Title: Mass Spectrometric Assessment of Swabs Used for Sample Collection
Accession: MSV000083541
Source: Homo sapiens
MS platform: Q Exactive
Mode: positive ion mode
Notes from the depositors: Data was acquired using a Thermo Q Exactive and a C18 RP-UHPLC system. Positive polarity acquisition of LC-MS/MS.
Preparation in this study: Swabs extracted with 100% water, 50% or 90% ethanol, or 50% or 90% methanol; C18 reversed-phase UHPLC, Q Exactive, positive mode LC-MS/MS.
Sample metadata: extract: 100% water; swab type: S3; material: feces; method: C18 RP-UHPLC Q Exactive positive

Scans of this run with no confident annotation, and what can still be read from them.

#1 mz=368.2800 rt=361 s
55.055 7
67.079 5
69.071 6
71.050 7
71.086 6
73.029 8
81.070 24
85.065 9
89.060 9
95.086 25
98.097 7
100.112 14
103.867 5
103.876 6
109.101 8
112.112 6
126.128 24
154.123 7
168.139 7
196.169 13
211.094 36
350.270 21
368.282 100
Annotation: Ion formula probably C21H38NO4+.
Peak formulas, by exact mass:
  55.055: C4H7+
  69.071: C5H9+
  71.050: C4H7O+
  71.086: C5H11+
  73.029: C3H5O2+
  81.070: C6H9+
  85.065: C5H9O+
  95.086: C7H11+
  98.097: C6H12N+
  100.112: C6H14N+
  109.101: C8H13+
  112.112: C7H14N+
  126.128: C8H16N+
  154.123: C9H16NO+
  168.139: C10H18NO+
  196.169: C12H22NO+ (loss of C9H16O3)
  350.270: C21H36NO3+ (loss of H2O)
  368.282: C21H38NO4+ precursor

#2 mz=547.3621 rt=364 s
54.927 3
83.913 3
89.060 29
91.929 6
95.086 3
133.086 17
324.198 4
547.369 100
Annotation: Small ions: 133.086 C6H13O3+, 95.086 C7H11+, 89.060 C4H9O2+. Candidate ion formulas, none certain: C32H51O7+, score 0.24.

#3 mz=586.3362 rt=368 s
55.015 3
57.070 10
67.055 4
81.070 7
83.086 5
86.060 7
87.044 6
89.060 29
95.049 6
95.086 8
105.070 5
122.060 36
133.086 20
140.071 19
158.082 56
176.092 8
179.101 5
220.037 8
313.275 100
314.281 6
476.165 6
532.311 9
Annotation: Ion formula probably C26H53NO11P+.
Peak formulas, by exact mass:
  57.070: C4H9+
  67.055: C5H7+
  81.070: C6H9+
  83.086: C6H11+
  86.060: C4H8NO+
  87.044: C4H7O2+
  89.060: C4H9O2+
  95.049: C6H7O+
  95.086: C7H11+
  105.070: C8H9+
  122.060: C7H8NO+
  133.086: C6H13O3+
  140.071: C7H10NO2+
  158.082: C7H12NO3+
  176.092: C7H14NO4+
  220.037: C7H11NO5P+
  313.275: C19H37O3+

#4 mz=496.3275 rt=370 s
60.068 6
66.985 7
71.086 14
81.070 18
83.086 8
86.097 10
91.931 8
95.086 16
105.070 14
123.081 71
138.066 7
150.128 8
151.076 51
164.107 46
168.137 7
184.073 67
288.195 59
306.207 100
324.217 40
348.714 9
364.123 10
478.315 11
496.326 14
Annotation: Small ions: 164.107 C10H14NO+, 150.128 C10H16N+, 138.066 C6H8N3O+, 123.081 C8H11O+, 105.070 C8H9+, 95.086 C7H11+, 86.097 C5H12N+, 83.086 C6H11+, 81.070 C6H9+, 71.086 C5H11+.

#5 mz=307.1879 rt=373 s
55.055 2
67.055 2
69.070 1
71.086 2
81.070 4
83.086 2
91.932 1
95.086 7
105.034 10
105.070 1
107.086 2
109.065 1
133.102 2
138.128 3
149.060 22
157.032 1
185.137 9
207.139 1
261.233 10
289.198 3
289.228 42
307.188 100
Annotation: Small ions: 138.128 C9H16N+, 95.086 C7H11+, 83.086 C6H11+, 81.070 C6H9+, 71.086 C5H11+.

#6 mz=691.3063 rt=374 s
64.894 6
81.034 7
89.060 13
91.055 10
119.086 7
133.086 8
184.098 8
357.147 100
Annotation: Small ions: 119.086 C9H11+, 91.055 C7H7+, 89.060 C4H9O2+, 81.034 C5H5O+.

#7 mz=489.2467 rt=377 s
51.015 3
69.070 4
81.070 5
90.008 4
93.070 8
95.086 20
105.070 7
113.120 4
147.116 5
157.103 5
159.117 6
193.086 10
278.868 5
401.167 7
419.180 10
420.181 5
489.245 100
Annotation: Small ions: 159.117 C12H15+, 105.070 C8H9+, 95.086 C7H11+, 93.070 C7H9+, 81.070 C6H9+, 69.070 C5H9+.

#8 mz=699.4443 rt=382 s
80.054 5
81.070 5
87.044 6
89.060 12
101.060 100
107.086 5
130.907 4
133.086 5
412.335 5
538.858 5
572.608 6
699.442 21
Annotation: Small ions: 101.060 C5H9O2+, 89.060 C4H9O2+, 87.044 C4H7O2+. Candidate ion formulas, none certain: C39H64NaO9+, score 0.31; C41H63O9+, score 0.10.

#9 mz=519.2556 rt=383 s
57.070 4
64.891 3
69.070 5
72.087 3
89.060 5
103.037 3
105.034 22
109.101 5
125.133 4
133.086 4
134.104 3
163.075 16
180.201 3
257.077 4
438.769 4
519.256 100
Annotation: Small ions: 133.086 C6H13O3+, 125.133 C9H17+, 109.101 C8H13+, 89.060 C4H9O2+, 69.070 C5H9+, 57.070 C4H9+.

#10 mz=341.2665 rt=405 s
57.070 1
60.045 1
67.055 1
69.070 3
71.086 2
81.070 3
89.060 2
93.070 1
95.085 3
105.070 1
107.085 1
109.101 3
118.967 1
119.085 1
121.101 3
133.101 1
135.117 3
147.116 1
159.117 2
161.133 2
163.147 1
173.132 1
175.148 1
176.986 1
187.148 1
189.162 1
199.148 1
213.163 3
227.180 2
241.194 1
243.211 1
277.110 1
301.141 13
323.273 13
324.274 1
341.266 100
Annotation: Small ions: 135.117 C10H15+, 133.101 C10H13+, 121.101 C9H13+, 119.085 C9H11+, 109.101 C8H13+, 107.085 C8H11+, 105.070 C8H9+, 95.085 C7H11+, 93.070 C7H9+, 89.060 C4H9O2+, 81.070 C6H9+, 71.086 C5H11+, 69.070 C5H9+, 67.055 C5H7+, 60.045 C2H6NO+, 57.070 C4H9+.

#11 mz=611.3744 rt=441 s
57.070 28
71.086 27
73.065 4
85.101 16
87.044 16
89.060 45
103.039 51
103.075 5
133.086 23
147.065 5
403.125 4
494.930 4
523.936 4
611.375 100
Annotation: Small ions: 103.075 C5H11O2+, 103.039 C4H7O3+, 89.060 C4H9O2+, 87.044 C4H7O2+, 85.101 C6H13+, 73.065 C4H9O+, 71.086 C5H11+, 57.070 C4H9+. Candidate ion formulas, none certain: C28H55N2O12+, score 0.19.

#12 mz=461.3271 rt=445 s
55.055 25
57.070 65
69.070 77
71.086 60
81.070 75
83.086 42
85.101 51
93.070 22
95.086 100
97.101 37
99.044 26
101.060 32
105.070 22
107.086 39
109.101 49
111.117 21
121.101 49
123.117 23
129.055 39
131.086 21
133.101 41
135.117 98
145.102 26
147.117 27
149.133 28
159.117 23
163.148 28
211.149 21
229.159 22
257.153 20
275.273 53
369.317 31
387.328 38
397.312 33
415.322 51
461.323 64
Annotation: Mass differences fit CH2O2 to 415.322, CH2O2 + H2O to 397.312, C2H2O3 to 387.328. Candidate ion formulas, none certain: C28H45O5+, score 0.86. Assuming C28H45O5+: assigned ions: 415.322 C27H43O3+, 397.312 C27H41O2+, 387.328 C26H43O2+, 369.317 C26H41O+, 275.273 C20H35+, 257.153 C17H21O2+, 229.159 C16H21O+, 211.149 C16H19+, 163.148 C12H19+, 159.117 C12H15+, 149.133 C11H17+, 147.117 C11H15+, 145.102 C11H13+, 135.117 C10H15+, 133.101 C10H13+, 131.086 C10H11+, 129.055 C6H9O3+, 123.117 C9H15+, 121.101 C9H13+, 111.117 C8H15+, 109.101 C8H13+, 107.086 C8H11+, 105.070 C8H9+, 101.060 C5H9O2+, 99.044 C5H7O2+, 97.101 C7H13+, 95.086 C7H11+, 93.070 C7H9+, 85.101 C6H13+, 83.086 C6H11+, 81.070 C6H9+, 71.086 C5H11+, 69.070 C5H9+, 57.070 C4H9+, 55.055 C4H7+.

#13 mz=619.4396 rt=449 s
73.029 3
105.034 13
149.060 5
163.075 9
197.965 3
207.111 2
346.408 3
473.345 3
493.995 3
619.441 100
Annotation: Ion C31H64NaO10+, likely [M+Na]+ of C31H64O10; structure open. Another ion of the same compound would help confirm this.
Peak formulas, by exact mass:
  73.029: C3H5O2+
  105.034: C7H5O+
  149.060: C9H9O2+
  163.075: C10H11O2+
  473.345: C24H50NaO7+ (loss of C7H14O3)
  619.441: C31H64NaO10+ precursor

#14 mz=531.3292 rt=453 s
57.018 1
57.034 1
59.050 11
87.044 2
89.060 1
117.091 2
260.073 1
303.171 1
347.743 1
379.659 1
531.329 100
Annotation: Candidate ion formulas, none certain: C24H52O10P+, score 0.54. Top candidate: [M+H]+ of C24H51O10P. Assuming C24H52O10P+: main product ions: 117.091 C6H13O2+, 89.060 C4H9O2+, 87.044 C4H7O2+, 59.050 C3H7O+, 57.034 C3H5O+.

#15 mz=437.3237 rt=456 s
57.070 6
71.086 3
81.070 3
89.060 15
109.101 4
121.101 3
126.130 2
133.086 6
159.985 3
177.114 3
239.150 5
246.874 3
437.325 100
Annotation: Small ions: 121.101 C9H13+, 109.101 C8H13+, 89.060 C4H9O2+, 81.070 C6H9+, 71.086 C5H11+, 57.070 C4H9+.

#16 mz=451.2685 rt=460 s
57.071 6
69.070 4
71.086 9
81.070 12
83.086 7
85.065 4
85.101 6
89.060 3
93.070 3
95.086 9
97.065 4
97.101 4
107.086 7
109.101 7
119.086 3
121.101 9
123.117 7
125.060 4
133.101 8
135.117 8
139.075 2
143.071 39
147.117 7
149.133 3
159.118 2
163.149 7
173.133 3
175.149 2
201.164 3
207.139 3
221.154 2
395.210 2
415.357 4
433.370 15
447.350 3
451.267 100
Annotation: Small ions: 173.133 C13H17+, 163.149 C12H19+, 159.118 C12H15+, 149.133 C11H17+, 147.117 C11H15+, 143.071 C7H11O3+, 135.117 C10H15+, 133.101 C10H13+, 125.060 C7H9O2+, 123.117 C9H15+, 121.101 C9H13+, 119.086 C9H11+, 109.101 C8H13+, 107.086 C8H11+, 97.101 C7H13+, 97.065 C6H9O+, 95.086 C7H11+, 93.070 C7H9+, 89.060 C4H9O2+, 85.101 C6H13+, 85.065 C5H9O+, 83.086 C6H11+, 81.070 C6H9+, 71.086 C5H11+, 69.070 C5H9+, 57.071 C4H9+.
